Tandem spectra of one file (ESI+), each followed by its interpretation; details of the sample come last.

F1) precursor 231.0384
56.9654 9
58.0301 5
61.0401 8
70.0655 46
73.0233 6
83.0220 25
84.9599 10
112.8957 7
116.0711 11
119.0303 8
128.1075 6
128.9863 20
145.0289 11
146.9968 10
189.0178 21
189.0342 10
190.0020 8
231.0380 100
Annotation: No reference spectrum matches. No confident formula. Elutes at 0.3 min.

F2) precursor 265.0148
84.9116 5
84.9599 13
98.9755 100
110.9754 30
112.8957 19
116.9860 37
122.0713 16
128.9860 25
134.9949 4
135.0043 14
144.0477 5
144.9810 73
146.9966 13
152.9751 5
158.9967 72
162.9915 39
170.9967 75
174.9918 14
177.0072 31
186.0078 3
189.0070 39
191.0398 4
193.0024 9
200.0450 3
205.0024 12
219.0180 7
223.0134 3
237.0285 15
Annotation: Probably not a sample metabolite as such: calcium adduct ion, CaC12H10O3Na+. Confidence 0.73. Elutes at 0.2 min.

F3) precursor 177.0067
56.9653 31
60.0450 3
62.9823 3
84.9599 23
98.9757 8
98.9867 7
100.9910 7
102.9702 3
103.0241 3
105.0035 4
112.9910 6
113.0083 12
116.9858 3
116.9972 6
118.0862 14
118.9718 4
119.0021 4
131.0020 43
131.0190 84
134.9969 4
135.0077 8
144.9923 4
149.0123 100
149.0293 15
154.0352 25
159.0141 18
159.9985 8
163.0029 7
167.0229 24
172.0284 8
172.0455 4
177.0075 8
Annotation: Probably not a sample metabolite as such: calcium adduct ion, CaC4H9O5+. A better scan would help confirm this. Confidence 0.95. Elutes at 0.3 min.

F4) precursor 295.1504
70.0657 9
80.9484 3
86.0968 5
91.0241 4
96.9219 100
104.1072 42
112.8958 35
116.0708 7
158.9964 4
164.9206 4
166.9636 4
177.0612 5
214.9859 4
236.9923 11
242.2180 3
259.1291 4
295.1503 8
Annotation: Best ion formula, uncertain: C11H23N2O7+. A better scan would help confirm this. Some main peaks are unassigned, so the spectrum may be mixed. Elutes at 0.2 min.

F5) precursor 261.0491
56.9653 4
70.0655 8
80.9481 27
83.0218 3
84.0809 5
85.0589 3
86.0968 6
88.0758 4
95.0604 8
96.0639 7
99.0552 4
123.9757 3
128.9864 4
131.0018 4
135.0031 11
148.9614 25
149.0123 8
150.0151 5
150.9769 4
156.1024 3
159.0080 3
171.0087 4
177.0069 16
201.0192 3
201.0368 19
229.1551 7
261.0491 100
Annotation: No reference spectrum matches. No confident formula. Fragments with one fitting formula: 99.0552 C4H7N2O+, 95.0604 C5H7N2+, 70.0655 C4H8N+. Elutes at 0.3 min.

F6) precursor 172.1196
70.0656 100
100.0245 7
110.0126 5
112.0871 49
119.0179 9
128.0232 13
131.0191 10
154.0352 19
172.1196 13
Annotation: Likely formula C6H13N5O ([M+H]+, ion C6H14N5O+). A better scan would help confirm this. Confidence 0.81. Elutes at 0.3 min.
Fragment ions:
- 172.1196 precursor
- 112.0871 C5H10N3+ (loss of CH4N2O)
- 70.0656 C4H8N+

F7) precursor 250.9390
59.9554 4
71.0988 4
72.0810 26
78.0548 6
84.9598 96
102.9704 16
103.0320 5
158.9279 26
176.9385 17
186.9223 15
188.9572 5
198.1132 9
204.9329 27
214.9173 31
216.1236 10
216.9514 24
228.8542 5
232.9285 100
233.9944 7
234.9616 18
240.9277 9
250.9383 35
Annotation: Likely inorganic or metal-containing ion. Confidence 0.80. Elutes at 0.2 min.

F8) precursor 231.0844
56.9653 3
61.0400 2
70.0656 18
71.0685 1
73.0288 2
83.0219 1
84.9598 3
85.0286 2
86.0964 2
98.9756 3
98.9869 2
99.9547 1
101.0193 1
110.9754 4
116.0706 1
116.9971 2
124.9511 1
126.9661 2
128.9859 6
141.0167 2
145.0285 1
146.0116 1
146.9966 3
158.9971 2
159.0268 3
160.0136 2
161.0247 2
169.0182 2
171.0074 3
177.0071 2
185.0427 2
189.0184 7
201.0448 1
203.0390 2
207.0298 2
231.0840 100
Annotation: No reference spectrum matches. No confident formula. Precursor loses C2H6O to 185.0427. Fragments with one fitting formula: 73.0288 C3H5O2+, 70.0656 C4H8N+. Elutes at 0.3 min.

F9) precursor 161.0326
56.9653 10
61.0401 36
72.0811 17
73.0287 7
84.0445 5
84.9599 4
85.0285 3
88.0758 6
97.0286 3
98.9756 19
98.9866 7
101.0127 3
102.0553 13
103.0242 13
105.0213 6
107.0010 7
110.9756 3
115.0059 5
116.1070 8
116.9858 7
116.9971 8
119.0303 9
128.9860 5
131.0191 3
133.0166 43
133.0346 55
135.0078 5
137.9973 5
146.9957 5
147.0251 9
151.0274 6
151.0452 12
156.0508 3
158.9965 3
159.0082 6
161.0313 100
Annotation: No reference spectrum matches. No confident formula. Precursor loses 3 H2O to 107.0010. Fragments with one fitting formula: 97.0286 C5H5O2+, 85.0285 C4H5O2+, 84.0445 C4H6NO+. Elutes at 0.2 min.

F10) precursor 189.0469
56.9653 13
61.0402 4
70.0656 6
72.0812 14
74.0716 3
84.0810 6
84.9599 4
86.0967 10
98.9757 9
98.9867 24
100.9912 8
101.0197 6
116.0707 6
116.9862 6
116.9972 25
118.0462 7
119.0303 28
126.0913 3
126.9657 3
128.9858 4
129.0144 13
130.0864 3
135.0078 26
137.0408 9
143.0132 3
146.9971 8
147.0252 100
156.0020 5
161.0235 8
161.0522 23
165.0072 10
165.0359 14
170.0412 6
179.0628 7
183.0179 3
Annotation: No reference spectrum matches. No confident formula. Precursor loses CO to 161.0522. Fragments with one fitting formula: 116.0707 C5H10NO2+. Elutes at 0.3 min.

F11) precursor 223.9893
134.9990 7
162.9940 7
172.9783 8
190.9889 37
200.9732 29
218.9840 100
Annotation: Likely metal adduct ion. Confidence 0.58. Elutes at 0.2 min.

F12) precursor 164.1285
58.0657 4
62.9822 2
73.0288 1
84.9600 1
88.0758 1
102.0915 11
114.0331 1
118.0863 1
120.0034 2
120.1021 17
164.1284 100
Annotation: [M]+ of C7H18NO3, probably tris(2-hydroxyethyl)-methylazanium, C[N+](CCO)(CCO)CCO. Likely class: Organonitrogen compounds. Confidence 0.73. Elutes at 0.3 min.
Fragment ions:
- 164.1284 precursor
- 120.1021 C5H14NO2+ (loss of C2H4O)
- 102.0915 C5H12NO+ (loss of C2H6O2)
- 88.0758 C4H10NO+ (loss of C3H8O2)
- 58.0657 C3H8N+
Ranked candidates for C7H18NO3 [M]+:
- tris(2-hydroxyethyl)-methylazanium, C[N+](CCO)(CCO)CCO 73%
- none of these 27%

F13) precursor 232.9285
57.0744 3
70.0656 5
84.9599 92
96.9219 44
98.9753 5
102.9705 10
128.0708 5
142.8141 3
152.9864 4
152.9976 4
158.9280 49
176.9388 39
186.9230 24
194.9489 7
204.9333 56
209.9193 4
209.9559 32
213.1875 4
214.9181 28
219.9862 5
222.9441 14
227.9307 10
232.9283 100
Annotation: Likely inorganic or metal-containing ion. Confidence 0.80. Elutes at 0.2 min.

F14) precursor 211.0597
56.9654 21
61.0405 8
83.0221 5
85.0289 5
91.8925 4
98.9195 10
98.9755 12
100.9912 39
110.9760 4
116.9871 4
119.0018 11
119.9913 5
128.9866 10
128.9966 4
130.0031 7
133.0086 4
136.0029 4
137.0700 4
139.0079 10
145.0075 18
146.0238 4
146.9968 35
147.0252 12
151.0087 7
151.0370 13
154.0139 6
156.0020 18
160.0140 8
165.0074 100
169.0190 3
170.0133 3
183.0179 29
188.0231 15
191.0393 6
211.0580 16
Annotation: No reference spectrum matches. No confident formula. Fragments with one fitting formula: 154.0139 C6H4NO4+, 85.0289 C4H5O2+. Elutes at 0.3 min.

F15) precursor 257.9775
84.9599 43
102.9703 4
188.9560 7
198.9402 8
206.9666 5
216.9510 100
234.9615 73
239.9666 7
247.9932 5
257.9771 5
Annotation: Likely inorganic or metal-containing ion. Confidence 0.80. Elutes at 0.2 min.

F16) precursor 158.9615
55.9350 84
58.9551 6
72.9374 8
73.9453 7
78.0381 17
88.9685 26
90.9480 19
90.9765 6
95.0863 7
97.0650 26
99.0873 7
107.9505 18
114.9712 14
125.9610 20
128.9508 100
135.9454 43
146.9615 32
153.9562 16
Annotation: Likely inorganic or metal-containing ion. Confidence 0.80. Elutes at 0.2 min.

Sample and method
Organism: Homo sapiens
Instrument: Q Exactive
Material: skin swab
Data set: Pharm vs Control Skin study
